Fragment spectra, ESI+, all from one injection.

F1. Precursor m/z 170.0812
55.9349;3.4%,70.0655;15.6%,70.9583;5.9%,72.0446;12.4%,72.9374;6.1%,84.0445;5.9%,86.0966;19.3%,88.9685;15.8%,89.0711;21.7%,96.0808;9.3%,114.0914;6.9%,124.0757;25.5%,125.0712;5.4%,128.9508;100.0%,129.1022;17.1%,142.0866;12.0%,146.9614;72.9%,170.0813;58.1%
Ion formula probably C8H12NO3+. Much of the strong signal is not assigned to this ion. RT 35 s.

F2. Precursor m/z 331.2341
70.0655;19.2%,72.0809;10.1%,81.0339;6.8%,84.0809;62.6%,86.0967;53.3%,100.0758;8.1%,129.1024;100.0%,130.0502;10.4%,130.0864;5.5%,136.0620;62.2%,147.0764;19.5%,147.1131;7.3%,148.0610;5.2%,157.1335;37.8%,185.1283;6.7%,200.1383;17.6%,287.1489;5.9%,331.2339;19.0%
[M+H]+ of C15H30N4O4; a weak lead is alanylisoleucyllysine, CCC(C)C(NC(=O)C(C)N)C(=O)NC(CCCCN)C(=O)O or something close to it. Likely class: Polypeptides. Estimated probability 0.52. RT 27 s.
Peak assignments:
m/z 331.2339 C15H31N4O4+ precursor
m/z 185.1283 C9H17N2O2+ (C6H14N2O2 lost)
m/z 157.1335 C8H17N2O+ (C7H14N2O3 lost)
m/z 148.0610 C5H10NO4+ (C10H21N3 lost)
m/z 147.1131 C6H15N2O2+ (C9H16N2O2 lost)
m/z 147.0764 C5H11N2O3+ (C10H20N2O lost)
m/z 130.0864 C6H12NO2+
m/z 130.0502 C5H8NO3+
m/z 129.1024 C6H13N2O+
m/z 100.0758 C5H10NO+
m/z 86.0967 C5H12N+
m/z 84.0809 C5H10N+
m/z 81.0339 C5H5O+
m/z 72.0809 C4H10N+
m/z 70.0655 C4H8N+

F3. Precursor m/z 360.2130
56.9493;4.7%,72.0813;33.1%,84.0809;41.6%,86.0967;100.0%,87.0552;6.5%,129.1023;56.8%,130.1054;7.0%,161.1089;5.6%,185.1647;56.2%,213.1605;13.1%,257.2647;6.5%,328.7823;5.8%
[M+H]+ of C16H29N3O6; a weak lead is Ile-Val-Glu, CCC(C)C(N)C(=O)NC(C(=O)NC(CCC(=O)O)C(=O)O)C(C)C or something close to it. Estimated probability 0.50. RT 35 s.
Peak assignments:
m/z 213.1605 C11H21N2O2+ (C5H9NO4 lost)
m/z 185.1647 C10H21N2O+ (C6H9NO5 lost)
m/z 129.1023 C6H13N2O+
m/z 87.0552 C3H7N2O+
m/z 86.0967 C5H12N+
m/z 84.0809 C5H10N+
m/z 72.0813 C4H10N+

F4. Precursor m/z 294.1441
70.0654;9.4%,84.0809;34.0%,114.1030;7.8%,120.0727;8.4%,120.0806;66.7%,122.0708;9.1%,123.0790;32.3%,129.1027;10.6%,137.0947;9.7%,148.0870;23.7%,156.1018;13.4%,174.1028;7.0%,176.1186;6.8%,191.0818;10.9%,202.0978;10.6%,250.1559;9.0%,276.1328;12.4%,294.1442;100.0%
Ion formula probably C14H20N3O4+. This ion alone may not settle the call. Estimated probability 0.64. RT 34 s.
Peak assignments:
m/z 294.1442 C14H20N3O4+ precursor
m/z 250.1559 C13H20N3O2+ (CO2 lost)
m/z 202.0978 C11H12N3O+ (C3H8O3 lost)
m/z 191.0818 C10H11N2O2+ (C4H9NO2 lost)
m/z 176.1186 C10H14N3+ (C4H6O4 lost)
m/z 174.1028 C10H12N3+ (C4H8O4 lost)
m/z 156.1018 C8H14NO2+ (C6H6N2O2 lost)
m/z 148.0870 C8H10N3+ (C6H10O4 lost)
m/z 137.0947 C7H11N3+•
m/z 129.1027 C6H13N2O+ (C8H7NO3 lost)
m/z 123.0790 C6H9N3+•
m/z 122.0708 C6H8N3+ (C8H12O4 lost)
m/z 120.0806 C8H10N+ (C6H10N2O4 lost)
m/z 114.1030 C5H12N3+ (C9H8O4 lost)
m/z 84.0809 C5H10N+
m/z 70.0654 C4H8N+

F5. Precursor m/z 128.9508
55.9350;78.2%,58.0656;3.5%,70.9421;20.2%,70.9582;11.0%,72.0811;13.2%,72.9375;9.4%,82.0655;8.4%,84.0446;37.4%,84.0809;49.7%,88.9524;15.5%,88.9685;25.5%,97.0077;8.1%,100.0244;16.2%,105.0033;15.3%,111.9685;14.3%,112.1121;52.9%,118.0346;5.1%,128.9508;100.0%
Probably not a sample metabolite as such: iron adduct ion, FeC2H3NO2+. This scan alone may not settle the call. Estimated probability 0.95. RT 32 s.

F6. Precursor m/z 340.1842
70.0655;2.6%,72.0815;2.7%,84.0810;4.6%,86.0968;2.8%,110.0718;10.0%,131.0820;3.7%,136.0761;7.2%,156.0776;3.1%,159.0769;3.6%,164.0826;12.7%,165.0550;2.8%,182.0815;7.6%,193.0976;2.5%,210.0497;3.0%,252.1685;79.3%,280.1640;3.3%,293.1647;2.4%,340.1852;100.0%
C14H27N3NaO5+; most likely C14H27N3O5 as [M+Na]+. No structure assigned. This ion alone may not settle the call. Estimated probability 0.86. RT 30 s.
Peak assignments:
m/z 340.1852 C14H27N3NaO5+ precursor
m/z 280.1640 C12H23N3NaO3+ (C2H4O2 lost)
m/z 252.1685 C11H23N3NaO2+ (C3H4O3 lost)
m/z 182.0815 C9H12NO3+ (C5H15N2NaO2 lost)
m/z 164.0826 C8H10N3O+ (C6H17NaO4 lost)
m/z 159.0769 C6H11N2O3+ (C8H16NNaO2 lost)
m/z 136.0761 C8H10NO+
m/z 131.0820 C5H11N2O2+
m/z 110.0718 C5H8N3+
m/z 84.0810 C5H10N+

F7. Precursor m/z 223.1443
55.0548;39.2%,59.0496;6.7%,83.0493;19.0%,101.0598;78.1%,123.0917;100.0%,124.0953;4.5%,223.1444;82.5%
Ion formula probably C12H19N2O2+. Estimated probability 0.84. RT 30 s.
Peak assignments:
m/z 223.1444 C12H19N2O2+ precursor
m/z 123.0917 C7H11N2+ (C5H8O2 lost)
m/z 101.0598 C5H9O2+ (C7H10N2 lost)
m/z 83.0493 C5H7O+ (C7H12N2O lost)
m/z 59.0496 C3H7O+ (C9H12N2O lost)
m/z 55.0548 C4H7+ (C8H12N2O2 lost)

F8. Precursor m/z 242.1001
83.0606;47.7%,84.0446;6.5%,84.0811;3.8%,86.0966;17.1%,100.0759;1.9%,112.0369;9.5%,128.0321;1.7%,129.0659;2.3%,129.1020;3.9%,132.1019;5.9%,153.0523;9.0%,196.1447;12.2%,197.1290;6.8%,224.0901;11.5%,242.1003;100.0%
Likely pantothenic acid, CC(C)(CO)C(O)C(=O)NCCC(=O)O (C9H17NO5, [M+Na]+). RT 32 s.

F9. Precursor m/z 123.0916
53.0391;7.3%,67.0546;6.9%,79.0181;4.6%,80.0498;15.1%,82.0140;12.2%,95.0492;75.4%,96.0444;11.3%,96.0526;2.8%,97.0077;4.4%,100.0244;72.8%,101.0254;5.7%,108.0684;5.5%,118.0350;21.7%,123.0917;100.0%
Ion formula probably C7H11N2+. This scan alone may not settle the call. RT 26 s.

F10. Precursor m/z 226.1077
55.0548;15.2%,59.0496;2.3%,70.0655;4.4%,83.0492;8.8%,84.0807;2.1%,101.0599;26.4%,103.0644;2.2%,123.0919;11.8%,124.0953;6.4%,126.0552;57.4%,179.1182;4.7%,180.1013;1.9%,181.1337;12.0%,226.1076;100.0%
C11H16NO4+; most likely C11H15NO4 as [M+H]+. No structure assigned. Estimated probability 0.89. RT 30 s.
Candidates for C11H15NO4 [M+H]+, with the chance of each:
5-(3-hydroxy-2-methyl-4-oxo-1-pyridinyl)pentanoic acid, Cc1c(O)c(=O)ccn1CCCCC(=O)O: 9%
Cc1cc(O)cc(=O)n1CCCCC(=O)O (in silico): 5%
other: 86%
Peak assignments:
m/z 226.1076 C11H16NO4+ precursor
m/z 126.0552 C6H8NO2+ (C5H8O2 lost)
m/z 101.0599 C5H9O2+ (C6H7NO2 lost)
m/z 83.0492 C5H7O+ (C6H9NO3 lost)
m/z 70.0655 C4H8N+ (C7H8O4 lost)
m/z 55.0548 C4H7+ (C7H9NO4 lost)

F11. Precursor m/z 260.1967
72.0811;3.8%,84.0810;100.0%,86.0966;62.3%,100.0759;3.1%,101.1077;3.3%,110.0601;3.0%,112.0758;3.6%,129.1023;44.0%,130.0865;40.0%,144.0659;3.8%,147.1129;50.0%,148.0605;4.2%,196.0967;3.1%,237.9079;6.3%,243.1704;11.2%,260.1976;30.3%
C12H26N3O3+; most likely C12H25N3O3 as [M+H]+. No structure assigned. Likely class: Carboxylic acids and derivatives. Estimated probability 0.98. RT 27 s.
Candidates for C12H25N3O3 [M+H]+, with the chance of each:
isoleucyl-lysine, CCC(C)C(N)C(=O)NC(CCCCN)C(=O)O: 20%
leucyllysine, CC(C)CC(N)C(=O)NC(CCCCN)C(=O)O: 12%
other: 68%
Peak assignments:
m/z 260.1976 C12H26N3O3+ precursor
m/z 243.1704 C12H23N2O3+ (NH3 lost)
m/z 147.1129 C6H15N2O2+ (C6H11NO lost)
m/z 130.0865 C6H12NO2+ (C6H14N2O lost)
m/z 129.1023 C6H13N2O+ (C6H13NO2 lost)
m/z 86.0966 C5H12N+ (C7H14N2O3 lost)
m/z 84.0810 C5H10N+ (C7H16N2O3 lost)

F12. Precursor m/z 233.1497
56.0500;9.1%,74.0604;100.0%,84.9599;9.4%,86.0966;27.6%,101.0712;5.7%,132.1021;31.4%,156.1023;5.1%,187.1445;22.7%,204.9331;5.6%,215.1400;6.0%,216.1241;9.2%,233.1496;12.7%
C10H21N2O4+; most likely C10H20N2O4 as [M+H]+. No structure assigned. Likely class: Carboxylic acids and derivatives. Estimated probability 0.96. RT 32 s.
Candidates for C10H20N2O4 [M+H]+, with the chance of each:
Threonylleucine, CC(C)CC(NC(=O)C(N)C(C)O)C(=O)O: 30%
Thr-Ile, CCC(C)C(NC(=O)C(N)C(C)O)C(=O)O: 10%
other: 60%
Peak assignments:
m/z 233.1496 C10H21N2O4+ precursor
m/z 216.1241 C10H18NO4+ (NH3 lost)
m/z 215.1400 C10H19N2O3+ (H2O lost)
m/z 187.1445 C9H19N2O2+ (CH2O2 lost)
m/z 156.1023 C8H14NO2+ (C2H7NO2 lost)
m/z 132.1021 C6H14NO2+ (C4H7NO2 lost)
m/z 101.0712 C4H9N2O+ (C6H12O3 lost)
m/z 86.0966 C5H12N+ (C5H9NO4 lost)
m/z 74.0604 C3H8NO+ (C7H13NO3 lost)
m/z 56.0500 C3H6N+ (C7H15NO4 lost)

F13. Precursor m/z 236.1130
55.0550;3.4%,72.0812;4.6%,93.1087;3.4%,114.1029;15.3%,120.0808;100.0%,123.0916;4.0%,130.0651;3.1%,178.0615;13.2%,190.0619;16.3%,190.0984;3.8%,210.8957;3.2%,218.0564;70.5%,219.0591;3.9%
Ion formula probably C9H18NO6+. This scan alone may not settle the call. RT 33 s.

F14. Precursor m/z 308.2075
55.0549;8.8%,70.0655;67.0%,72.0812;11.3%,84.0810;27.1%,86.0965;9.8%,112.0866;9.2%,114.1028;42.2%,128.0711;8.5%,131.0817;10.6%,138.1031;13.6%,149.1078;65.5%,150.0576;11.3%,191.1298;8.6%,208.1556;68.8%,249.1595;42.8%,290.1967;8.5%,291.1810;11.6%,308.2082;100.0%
Mass differences fit NH3 to 291.1810, H2O to 290.1967. Tentative formulas, best first: C15H26N5O2+, score 0.85. If right, neutral C15H25N5O2, [M+H]+. Assuming C15H26N5O2+: assigned ions: 291.1810 C15H23N4O2+, 290.1967 C15H24N5O+, 249.1595 C14H21N2O2+, 208.1556 C10H18N5+, 191.1298 C10H15N4+, 149.1078 C9H13N2+, 138.1031 C7H12N3+, 131.0817 C5H11N2O2+, 128.0711 C6H10NO2+, 114.1028 C5H12N3+, 112.0866 C5H10N3+, 86.0965 C5H12N+, 84.0810 C5H10N+, 72.0812 C4H10N+, 70.0655 C4H8N+, 55.0549 C4H7+. RT 25 s.

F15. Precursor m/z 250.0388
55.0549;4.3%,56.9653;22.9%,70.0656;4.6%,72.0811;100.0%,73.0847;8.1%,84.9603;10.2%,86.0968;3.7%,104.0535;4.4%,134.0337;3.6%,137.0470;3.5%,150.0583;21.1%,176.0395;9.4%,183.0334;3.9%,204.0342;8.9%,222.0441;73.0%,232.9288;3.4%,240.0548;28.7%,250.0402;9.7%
Mass differences fit CO to 222.0441. Fragments with one fitting formula: 72.0811 C4H10N+. RT 30 s.

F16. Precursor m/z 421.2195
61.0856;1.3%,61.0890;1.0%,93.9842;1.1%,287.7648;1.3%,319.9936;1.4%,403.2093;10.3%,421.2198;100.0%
Ion formula probably C21H34NaO7+. Estimated probability 0.74. RT 35 s.
Peak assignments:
m/z 421.2198 C21H34NaO7+ precursor
m/z 403.2093 C21H32NaO6+ (H2O lost)

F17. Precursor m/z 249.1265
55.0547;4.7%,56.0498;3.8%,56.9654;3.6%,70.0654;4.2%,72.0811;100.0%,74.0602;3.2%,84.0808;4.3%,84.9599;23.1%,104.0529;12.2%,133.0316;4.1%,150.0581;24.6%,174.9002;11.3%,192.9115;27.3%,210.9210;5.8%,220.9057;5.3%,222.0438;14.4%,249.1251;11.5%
[M+H]+ of C10H20N2O3S; probably CSCCC(NC(=O)C(N)C(C)C)C(=O)O or a near isomer. Likely class: Carboxylic acids and derivatives. Estimated probability 0.71. RT 33 s.
Candidates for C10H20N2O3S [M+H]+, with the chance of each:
CSCCC(NC(=O)C(N)C(C)C)C(=O)O: 71%
other: 29%
Peak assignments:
m/z 249.1251 C10H21N2O3S+ precursor
m/z 150.0581 C5H12NO2S+ (C5H9NO lost)
m/z 133.0316 C5H9O2S+ (C5H12N2O lost)
m/z 104.0529 C4H10NS+ (C6H11NO3 lost)
m/z 84.0808 C5H10N+ (C5H11NO3S lost)
m/z 72.0811 C4H10N+ (C6H11NO3S lost)
m/z 70.0654 C4H8N+ (C6H13NO3S lost)
m/z 55.0547 C4H7+ (C6H14N2O3S lost)

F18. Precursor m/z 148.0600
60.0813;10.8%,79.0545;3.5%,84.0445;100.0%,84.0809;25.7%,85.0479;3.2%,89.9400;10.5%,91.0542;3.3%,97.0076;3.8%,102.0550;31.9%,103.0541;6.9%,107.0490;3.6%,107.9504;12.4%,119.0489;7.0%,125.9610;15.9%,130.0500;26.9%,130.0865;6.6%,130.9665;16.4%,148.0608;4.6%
C5H10NO4+; most likely C5H9NO4 as [M+H]+. No structure assigned. This scan alone may not settle the call. Estimated probability 0.83. RT 27 s.
Candidates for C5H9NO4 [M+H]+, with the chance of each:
glutamic acid, NC(CCC(=O)O)C(=O)O: 32%
4-Hydroxyglutamate semialdehyde, NC(CC(O)C=O)C(=O)O: 7%
other: 61%
Peak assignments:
m/z 148.0608 C5H10NO4+ precursor
m/z 130.0500 C5H8NO3+ (H2O lost)
m/z 102.0550 C4H8NO2+ (CH2O2 lost)
m/z 84.0445 C4H6NO+ (CH2O2 + H2O lost)
m/z 60.0813 C3H10N+ (C2O4 lost)

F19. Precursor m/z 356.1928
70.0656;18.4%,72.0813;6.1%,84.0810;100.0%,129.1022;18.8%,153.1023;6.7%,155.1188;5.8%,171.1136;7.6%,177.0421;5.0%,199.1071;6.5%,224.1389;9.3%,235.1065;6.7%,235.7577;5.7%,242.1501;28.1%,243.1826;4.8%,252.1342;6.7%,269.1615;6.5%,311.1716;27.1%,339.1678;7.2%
Ion formula probably C15H26N5O5+. This ion alone may not settle the call. Estimated probability 0.67. RT 28 s.
Peak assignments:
m/z 339.1678 C15H23N4O5+ (NH3 lost)
m/z 311.1716 C14H23N4O4+ (CH3NO lost)
m/z 269.1615 C12H21N4O3+ (C3H5NO2 lost)
m/z 252.1342 C12H18N3O3+ (C3H8N2O2 lost)
m/z 243.1826 C11H23N4O2+ (C4H3NO3 lost)
m/z 242.1501 C11H20N3O3+ (C4H6N2O2 lost)
m/z 224.1389 C11H18N3O2+ (C4H8N2O3 lost)
m/z 199.1071 C9H15N2O3+ (C6H11N3O2 lost)
m/z 171.1136 C8H15N2O2+ (C7H11N3O3 lost)
m/z 155.1188 C8H15N2O+
m/z 153.1023 C8H13N2O+
m/z 129.1022 C6H13N2O+
m/z 84.0810 C5H10N+
m/z 72.0813 C4H10N+
m/z 70.0656 C4H8N+

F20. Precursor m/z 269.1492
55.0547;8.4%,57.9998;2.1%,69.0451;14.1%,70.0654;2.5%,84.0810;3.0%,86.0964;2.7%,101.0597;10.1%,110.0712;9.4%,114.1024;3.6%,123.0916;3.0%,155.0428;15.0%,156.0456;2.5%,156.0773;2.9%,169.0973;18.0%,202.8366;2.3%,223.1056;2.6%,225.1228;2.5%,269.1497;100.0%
Ion formula probably C13H21N2O4+. This scan alone may not settle the call. Estimated probability 0.79. RT 33 s.
Peak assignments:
m/z 269.1497 C13H21N2O4+ precursor
m/z 225.1228 C11H17N2O3+ (C2H4O lost)
m/z 169.0973 C8H13N2O2+ (C5H8O2 lost)
m/z 123.0916 C7H11N2+ (C6H10O4 lost)
m/z 101.0597 C5H9O2+ (C8H12N2O2 lost)
m/z 86.0964 C5H12N+ (C8H9NO4 lost)
m/z 84.0810 C5H10N+ (C8H11NO4 lost)
m/z 70.0654 C4H8N+ (C9H13NO4 lost)
m/z 69.0451 C3H5N2+
m/z 55.0547 C4H7+

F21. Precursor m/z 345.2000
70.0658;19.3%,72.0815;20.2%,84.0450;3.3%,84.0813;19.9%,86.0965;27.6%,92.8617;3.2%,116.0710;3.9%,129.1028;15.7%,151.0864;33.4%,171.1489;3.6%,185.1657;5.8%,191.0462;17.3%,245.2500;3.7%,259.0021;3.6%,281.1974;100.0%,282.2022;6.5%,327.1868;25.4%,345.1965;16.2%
Fragments with one fitting formula: 151.0864 C8H11N2O+, 129.1028 C6H13N2O+, 86.0965 C5H12N+, 84.0813 C5H10N+, 72.0815 C4H10N+, 70.0658 C4H8N+. Commonly read as 86.0965 (leucine or isoleucine immonium), 84.0813 (lysine or pipecolate immonium), 70.0658 (proline immonium), though other structures fit. RT 29 s.

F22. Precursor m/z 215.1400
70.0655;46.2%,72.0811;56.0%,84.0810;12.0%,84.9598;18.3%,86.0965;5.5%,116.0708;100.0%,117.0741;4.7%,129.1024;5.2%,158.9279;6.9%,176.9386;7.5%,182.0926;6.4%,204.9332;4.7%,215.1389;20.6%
[M+H]+ of C10H18N2O3; probably Valylproline, CC(C)C(N)C(=O)N1CCCC1C(=O)O or a near isomer. Likely class: Carboxylic acids and derivatives. Estimated probability 0.73. RT 25 s.
Candidates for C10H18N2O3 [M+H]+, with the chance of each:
Valylproline, CC(C)C(N)C(=O)N1CCCC1C(=O)O: 73%
other: 27%
Peak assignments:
m/z 215.1389 C10H19N2O3+ precursor
m/z 129.1024 C6H13N2O+ (C4H6O2 lost)
m/z 116.0708 C5H10NO2+ (C5H9NO lost)
m/z 86.0965 C5H12N+ (C5H7NO3 lost)
m/z 84.0810 C5H10N+ (C5H9NO3 lost)
m/z 72.0811 C4H10N+ (C6H9NO3 lost)
m/z 70.0655 C4H8N+ (C6H11NO3 lost)

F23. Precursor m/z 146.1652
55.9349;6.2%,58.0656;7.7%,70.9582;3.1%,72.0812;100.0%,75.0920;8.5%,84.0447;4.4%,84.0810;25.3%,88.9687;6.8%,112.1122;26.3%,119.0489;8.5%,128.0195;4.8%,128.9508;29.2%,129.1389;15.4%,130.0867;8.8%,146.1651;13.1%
Likely spermidine, NCCCCNCCCN (C7H19N3, [M+H]+). Likely class: Organonitrogen compounds. Estimated probability 0.88. RT 29 s.
Candidates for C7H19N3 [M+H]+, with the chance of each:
spermidine, NCCCCNCCCN: 88%
other: 12%
Peak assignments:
m/z 146.1651 C7H20N3+ precursor
m/z 129.1389 C7H17N2+ (NH3 lost)
m/z 75.0920 C3H11N2+ (C4H9N lost)
m/z 72.0812 C4H10N+ (*CCCCN)
m/z 58.0656 C3H8N+ (C4H12N2 lost)

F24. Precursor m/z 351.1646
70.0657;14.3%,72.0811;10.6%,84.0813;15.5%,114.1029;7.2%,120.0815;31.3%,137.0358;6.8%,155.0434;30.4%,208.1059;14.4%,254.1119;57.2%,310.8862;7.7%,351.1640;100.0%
[M+Na]+ of C14H24N4O5; a weak lead is Asn-Val-Pro, CC(C)C(NC(=O)C(N)CC(N)=O)C(=O)N1CCCC1C(=O)O or something close to it. Estimated probability 0.58. RT 31 s.
Candidates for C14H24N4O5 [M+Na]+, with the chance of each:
Asn-Val-Pro, CC(C)C(NC(=O)C(N)CC(N)=O)C(=O)N1CCCC1C(=O)O: 58%
other: 42%
Peak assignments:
m/z 351.1640 C14H24N4NaO5+ precursor
m/z 254.1119 C9H17N3NaO4+ (C5H7NO lost)
m/z 208.1059 C8H15N3NaO2+ (C6H9NO3 lost)
m/z 155.0434 C4H8N2NaO3+ (C10H16N2O2 lost)
m/z 120.0815 C8H10N+
m/z 114.1029 C5H12N3+
m/z 84.0813 C5H10N+
m/z 72.0811 C4H10N+
m/z 70.0657 C4H8N+

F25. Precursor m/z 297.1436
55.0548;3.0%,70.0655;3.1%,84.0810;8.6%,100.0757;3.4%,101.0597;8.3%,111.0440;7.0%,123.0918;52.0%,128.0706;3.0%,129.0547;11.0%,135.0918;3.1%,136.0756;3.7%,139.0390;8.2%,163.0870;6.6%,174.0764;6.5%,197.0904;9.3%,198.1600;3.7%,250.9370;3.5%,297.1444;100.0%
Fragments with one fitting formula: 174.0764 C7H12NO4+, 139.0390 C7H7O3+, 136.0756 C8H10NO+, 135.0918 C8H11N2+, 129.0547 C6H9O3+, 128.0706 C6H10NO2+, 123.0918 C7H11N2+, 111.0440 C6H7O2+, 101.0597 C5H9O2+, 100.0757 C5H10NO+, 84.0810 C5H10N+, 70.0655 C4H8N+, 55.0548 C4H7+. Commonly read as 84.0810 (lysine or pipecolate immonium), though other structures fit. Tentative formulas, best first: C14H21N2O5+, score 0.21. RT 29 s.

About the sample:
Source: Rattus norvegicus
Acquired on: Q Exactive
Study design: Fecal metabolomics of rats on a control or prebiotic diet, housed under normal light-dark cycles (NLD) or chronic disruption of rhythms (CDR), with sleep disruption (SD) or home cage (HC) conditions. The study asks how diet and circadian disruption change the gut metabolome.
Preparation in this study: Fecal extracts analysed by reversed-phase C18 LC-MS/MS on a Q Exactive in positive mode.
This injection: material: feces; setting: normal light-dark cycle; treatment: prebiotic diet
Dataset: ONR Primary - Rat - fecal
Tags: ONR, Stool, metabolomics, sleep, GNPS
MassIVE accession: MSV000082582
